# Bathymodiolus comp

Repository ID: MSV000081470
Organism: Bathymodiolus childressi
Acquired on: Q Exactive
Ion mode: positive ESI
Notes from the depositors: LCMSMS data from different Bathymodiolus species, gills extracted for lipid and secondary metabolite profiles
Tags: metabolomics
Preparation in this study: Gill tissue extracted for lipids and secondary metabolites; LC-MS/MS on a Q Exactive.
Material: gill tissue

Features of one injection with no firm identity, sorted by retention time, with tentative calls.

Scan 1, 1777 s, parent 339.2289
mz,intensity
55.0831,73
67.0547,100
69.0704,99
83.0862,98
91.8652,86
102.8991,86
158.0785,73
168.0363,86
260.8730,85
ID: Composition C21H32NaO2+; not identified further. Another ion of the same compound would help confirm this.

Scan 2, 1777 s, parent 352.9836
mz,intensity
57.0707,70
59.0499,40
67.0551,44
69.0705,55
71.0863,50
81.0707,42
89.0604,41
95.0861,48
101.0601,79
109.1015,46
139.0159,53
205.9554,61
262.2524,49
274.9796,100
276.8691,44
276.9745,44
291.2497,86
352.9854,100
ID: By mass alone: 109.1015 C8H13+, 101.0601 C5H9O2+, 95.0861 C7H11+, 89.0604 C4H9O2+, 81.0707 C6H9+, 71.0863 C5H11+, 69.0705 C5H9+. Often a marker: 89.0604 (polyethylene glycol unit); isomers are possible. No confident formula. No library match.

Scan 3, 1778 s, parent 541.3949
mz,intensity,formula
57.0343,8,C3H5O+
59.0500,100,C3H7O+
71.0862,4,C5H11+
89.0601,22,C4H9O2+
101.0600,17,C5H9O2+
104.1075,3,
117.0914,20,C6H13O2+
133.0862,15,C6H13O3+
218.9394,17,
221.9506,40,
277.9765,17,
327.1671,4,C13H27O9+
383.1590,9,
479.1503,15,
481.1668,14,
499.1805,22,
ID: Tentatively PPG (9), CC(O)COC(C)COC(C)COC(C)COC(C)COC(C)COC(C)COC(C)COC(C)CO (C27H56O10, [M+H]+). Likely class: Organooxygen compounds. A better scan would help confirm this. (p = 0.68).
Possible structures for C27H56O10 [M+H]+ (probability): PPG (9), CC(O)COC(C)COC(C)COC(C)COC(C)COC(C)COC(C)COC(C)COC(C)CO: 0.68; none of these: 0.32

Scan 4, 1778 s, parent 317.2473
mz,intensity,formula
81.0704,23,C6H9+
93.0704,12,C7H9+
95.0860,19,C7H11+
109.1015,13,C8H13+
119.0857,12,C9H11+
121.1013,17,C9H13+
133.1012,16,C10H13+
135.1169,17,C10H15+
147.1168,15,C11H15+
149.1326,15,C11H17+
161.1326,14,C12H17+
175.1481,13,C13H19+
189.1638,15,C14H21+
256.2275,14,
258.8772,32,
288.8434,13,
302.8670,26,
317.2470,100,C21H33O2+ (precursor)
ID: Composition C21H33O2+; not identified further. (p = 0.99)

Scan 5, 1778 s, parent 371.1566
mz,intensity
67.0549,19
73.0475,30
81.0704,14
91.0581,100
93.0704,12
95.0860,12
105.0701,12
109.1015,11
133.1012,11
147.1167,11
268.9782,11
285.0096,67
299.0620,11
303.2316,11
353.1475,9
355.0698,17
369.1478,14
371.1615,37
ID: By mass alone: 133.1012 C10H13+, 109.1015 C8H13+, 105.0701 C8H9+, 95.0860 C7H11+, 93.0704 C7H9+, 81.0704 C6H9+, 67.0549 C5H7+. No confident formula. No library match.

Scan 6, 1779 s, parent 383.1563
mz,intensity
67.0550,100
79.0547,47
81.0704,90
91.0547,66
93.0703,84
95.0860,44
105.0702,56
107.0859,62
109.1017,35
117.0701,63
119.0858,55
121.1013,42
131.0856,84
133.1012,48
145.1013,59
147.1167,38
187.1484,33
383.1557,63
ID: Tentative formulas, best first: C16H23N4O7+ 0.69; C27H24Cl+ 0.28. The first would be C16H22N4O7 as [M+H]+. If C16H23N4O7+: fragment formulas: 187.1484 C14H19+, 147.1167 C11H15+, 145.1013 C11H13+, 133.1012 C10H13+, 131.0856 C10H11+, 121.1013 C9H13+, 119.0858 C9H11+, 117.0701 C9H9+, 109.1017 C8H13+, 107.0859 C8H11+, 105.0702 C8H9+, 95.0860 C7H11+, 93.0703 C7H9+, 91.0547 C7H7+, 81.0704 C6H9+, 79.0547 C6H7+, 67.0550 C5H7+. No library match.

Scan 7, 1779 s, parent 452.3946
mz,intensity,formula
57.0707,27,C4H9+
59.0500,16,C3H7O+
62.0608,3,
69.0707,6,C5H9+
71.0862,23,C5H11+
83.0862,8,C6H11+
85.1016,16,C6H13+
87.0448,7,C4H7O2+
89.0603,100,
95.0861,7,C7H11+
99.0447,7,C5H7O2+
133.0860,45,
155.0101,3,
177.1125,6,
239.1491,8,C10H23O6+
311.2580,56,
312.2626,9,
409.2310,13,
ID: Ion C24H54NO6+, likely [M+NH4]+ of C24H50O6; structure open. (p = 0.83).
Possible structures for C24H50O6 [M+NH4]+ (probability): CCCCCCCCCCCCCCOCCOCCOCCOCCOCCO: 0.43; none of these: 0.57

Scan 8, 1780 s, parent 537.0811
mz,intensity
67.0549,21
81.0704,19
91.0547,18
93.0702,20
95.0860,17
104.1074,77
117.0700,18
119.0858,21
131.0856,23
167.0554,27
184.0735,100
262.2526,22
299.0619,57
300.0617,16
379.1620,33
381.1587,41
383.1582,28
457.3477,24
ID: By mass alone: 131.0856 C10H11+, 119.0858 C9H11+, 117.0700 C9H9+, 104.1074 C5H14NO+, 95.0860 C7H11+, 93.0702 C7H9+, 91.0547 C7H7+, 81.0704 C6H9+, 67.0549 C5H7+. Often a marker: 104.1074 (choline), 91.0547 (benzyl or tropylium); isomers are possible. No confident formula. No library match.

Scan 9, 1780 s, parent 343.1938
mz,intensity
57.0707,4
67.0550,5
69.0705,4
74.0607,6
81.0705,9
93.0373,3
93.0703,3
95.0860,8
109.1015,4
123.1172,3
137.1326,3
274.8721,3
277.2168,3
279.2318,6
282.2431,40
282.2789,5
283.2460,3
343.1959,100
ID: By mass alone: 137.1326 C10H17+, 123.1172 C9H15+, 109.1015 C8H13+, 95.0860 C7H11+, 93.0703 C7H9+, 81.0705 C6H9+, 74.0607 C3H8NO+, 69.0705 C5H9+, 67.0550 C5H7+. No confident formula. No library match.

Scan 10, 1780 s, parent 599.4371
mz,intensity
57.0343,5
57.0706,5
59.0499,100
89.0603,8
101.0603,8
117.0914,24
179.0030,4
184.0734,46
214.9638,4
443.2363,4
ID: By mass alone: 117.0914 C6H13O2+, 101.0603 C5H9O2+, 89.0603 C4H9O2+. No confident formula. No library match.

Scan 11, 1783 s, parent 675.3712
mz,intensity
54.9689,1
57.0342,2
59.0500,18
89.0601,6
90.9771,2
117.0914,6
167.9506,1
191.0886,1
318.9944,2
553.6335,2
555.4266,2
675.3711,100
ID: By mass alone: 117.0914 C6H13O2+, 89.0601 C4H9O2+, 57.0342 C3H5O+. Often a marker: 89.0601 (polyethylene glycol unit); isomers are possible. No confident formula. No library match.

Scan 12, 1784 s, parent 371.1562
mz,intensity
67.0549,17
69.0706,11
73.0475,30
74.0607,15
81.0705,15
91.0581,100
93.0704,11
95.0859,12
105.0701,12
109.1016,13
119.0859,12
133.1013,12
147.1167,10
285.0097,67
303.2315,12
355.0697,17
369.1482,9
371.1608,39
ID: By mass alone: 133.1013 C10H13+, 119.0859 C9H11+, 109.1016 C8H13+, 105.0701 C8H9+, 95.0859 C7H11+, 93.0704 C7H9+, 81.0705 C6H9+, 74.0607 C3H8NO+, 69.0706 C5H9+, 67.0549 C5H7+. No confident formula. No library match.

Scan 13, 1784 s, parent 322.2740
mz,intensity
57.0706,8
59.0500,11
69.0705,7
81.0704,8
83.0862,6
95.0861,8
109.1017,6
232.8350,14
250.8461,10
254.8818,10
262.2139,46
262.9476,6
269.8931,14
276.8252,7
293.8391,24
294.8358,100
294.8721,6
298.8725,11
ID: Ion C20H36NO2+, likely [M+NH4]+ of C20H32O2; structure open. Much of the strong signal is not assigned to this ion.

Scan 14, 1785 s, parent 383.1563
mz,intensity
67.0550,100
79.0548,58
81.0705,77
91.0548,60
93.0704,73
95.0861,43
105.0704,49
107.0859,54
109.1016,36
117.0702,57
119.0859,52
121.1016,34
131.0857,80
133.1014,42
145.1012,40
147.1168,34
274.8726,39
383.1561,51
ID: Tentative formulas, best first: C16H23N4O7+ 0.62; C27H24Cl+ 0.22. The first would be C16H22N4O7 as [M+H]+. If C16H23N4O7+: fragment formulas: 147.1168 C11H15+, 145.1012 C11H13+, 133.1014 C10H13+, 131.0857 C10H11+, 121.1016 C9H13+, 119.0859 C9H11+, 117.0702 C9H9+, 109.1016 C8H13+, 107.0859 C8H11+, 105.0704 C8H9+, 95.0861 C7H11+, 93.0704 C7H9+, 91.0548 C7H7+, 81.0705 C6H9+, 79.0548 C6H7+, 67.0550 C5H7+. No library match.

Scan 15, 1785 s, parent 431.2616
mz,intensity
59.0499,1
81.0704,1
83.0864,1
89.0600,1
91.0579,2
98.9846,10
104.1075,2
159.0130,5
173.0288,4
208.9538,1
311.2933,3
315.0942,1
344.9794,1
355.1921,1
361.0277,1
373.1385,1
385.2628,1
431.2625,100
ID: Tentative composition C20H40NaO8+. Another ion of the same compound would help confirm this.

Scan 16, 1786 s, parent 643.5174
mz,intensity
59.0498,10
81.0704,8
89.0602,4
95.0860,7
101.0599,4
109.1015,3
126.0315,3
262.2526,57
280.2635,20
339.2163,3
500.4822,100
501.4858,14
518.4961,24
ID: Composition C36H72N2O5P+; not identified further.

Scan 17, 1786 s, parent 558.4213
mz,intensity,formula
57.0344,4,
59.0499,100,C3H7O+
67.0700,18,
67.0737,5,
104.1073,14,
115.0755,4,
117.0914,26,C6H13O2+
175.1326,4,
184.0729,3,
369.1583,3,
499.2818,4,
ID: Tentatively PPG (9), CC(O)COC(C)COC(C)COC(C)COC(C)COC(C)COC(C)COC(C)COC(C)CO (C27H56O10, [M+NH4]+). (p = 0.57).
Possible structures for C27H56O10 [M+NH4]+ (probability): PPG (9), CC(O)COC(C)COC(C)COC(C)COC(C)COC(C)COC(C)COC(C)COC(C)CO: 0.57; none of these: 0.43

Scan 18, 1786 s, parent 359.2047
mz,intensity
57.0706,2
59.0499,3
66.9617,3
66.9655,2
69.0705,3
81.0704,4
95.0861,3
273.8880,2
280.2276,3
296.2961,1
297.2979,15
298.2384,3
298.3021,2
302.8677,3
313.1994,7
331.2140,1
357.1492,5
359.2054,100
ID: Precursor loses CH2O2 to 313.1994. By mass alone: 95.0861 C7H11+, 81.0704 C6H9+, 69.0705 C5H9+, 59.0499 C3H7O+. No confident formula. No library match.

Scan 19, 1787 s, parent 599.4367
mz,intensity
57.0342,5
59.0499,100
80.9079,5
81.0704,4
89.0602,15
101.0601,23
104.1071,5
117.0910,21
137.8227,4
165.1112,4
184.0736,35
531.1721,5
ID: By mass alone: 117.0910 C6H13O2+, 104.1071 C5H14NO+, 101.0601 C5H9O2+, 89.0602 C4H9O2+. Often a marker: 89.0602 (polyethylene glycol unit); isomers are possible. No confident formula. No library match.

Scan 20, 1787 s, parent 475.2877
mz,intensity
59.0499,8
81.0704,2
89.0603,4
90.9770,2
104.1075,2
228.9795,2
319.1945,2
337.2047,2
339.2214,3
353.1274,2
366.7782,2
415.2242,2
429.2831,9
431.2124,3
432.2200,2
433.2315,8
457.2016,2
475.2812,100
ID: Precursor loses CH2O2 to 429.2831. By mass alone: 104.1075 C5H14NO+, 89.0603 C4H9O2+, 81.0704 C6H9+, 59.0499 C3H7O+. Often a marker: 104.1075 (choline), 89.0603 (polyethylene glycol unit); isomers are possible. No confident formula. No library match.

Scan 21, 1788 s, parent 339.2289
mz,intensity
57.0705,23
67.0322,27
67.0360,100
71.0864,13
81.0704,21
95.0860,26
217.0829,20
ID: Composition C21H32NaO2+; not identified further. Another ion of the same compound would help confirm this.

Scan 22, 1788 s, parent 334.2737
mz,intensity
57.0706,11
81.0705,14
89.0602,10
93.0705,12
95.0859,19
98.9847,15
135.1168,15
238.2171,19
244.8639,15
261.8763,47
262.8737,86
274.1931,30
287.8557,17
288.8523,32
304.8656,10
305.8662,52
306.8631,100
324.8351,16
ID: Tentative composition C21H36NO2+. Another ion of the same compound would help confirm this. Much of the strong signal is not assigned to this ion.

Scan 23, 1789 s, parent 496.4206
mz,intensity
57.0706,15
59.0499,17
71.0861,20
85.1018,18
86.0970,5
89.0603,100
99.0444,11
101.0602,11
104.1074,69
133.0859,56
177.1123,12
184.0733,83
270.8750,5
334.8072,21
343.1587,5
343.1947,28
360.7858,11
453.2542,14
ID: By mass alone: 104.1074 C5H14NO+, 101.0602 C5H9O2+, 99.0444 C5H7O2+, 89.0603 C4H9O2+, 85.1018 C6H13+, 71.0861 C5H11+, 59.0499 C3H7O+, 57.0706 C4H9+. Often a marker: 104.1074 (choline), 89.0603 (polyethylene glycol unit); isomers are possible. No confident formula. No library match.

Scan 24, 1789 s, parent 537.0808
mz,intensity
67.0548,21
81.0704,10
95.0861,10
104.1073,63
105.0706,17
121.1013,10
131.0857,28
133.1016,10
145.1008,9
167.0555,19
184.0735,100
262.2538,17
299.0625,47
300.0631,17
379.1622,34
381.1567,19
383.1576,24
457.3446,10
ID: By mass alone: 133.1016 C10H13+, 131.0857 C10H11+, 121.1013 C9H13+, 105.0706 C8H9+, 104.1073 C5H14NO+, 95.0861 C7H11+, 81.0704 C6H9+, 67.0548 C5H7+. Often a marker: 104.1073 (choline); isomers are possible. No confident formula. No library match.

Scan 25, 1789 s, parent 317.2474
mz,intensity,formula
81.0705,20,C6H9+
95.0860,23,C7H11+
109.1015,16,C8H13+
119.0857,13,C9H11+
121.1014,18,C9H13+
123.1170,13,C9H15+
133.1013,16,C10H13+
135.1168,17,C10H15+
147.1168,16,C11H15+
149.1324,15,C11H17+
161.1327,13,C12H17+
175.1481,16,C13H19+
189.1638,15,C14H21+
256.2271,25,
258.8772,52,
288.8427,21,
302.8669,46,
317.2469,100,C21H33O2+ (precursor)
ID: Ion C21H33O2+, likely [M+H]+ of C21H32O2; structure open. (p = 0.79)
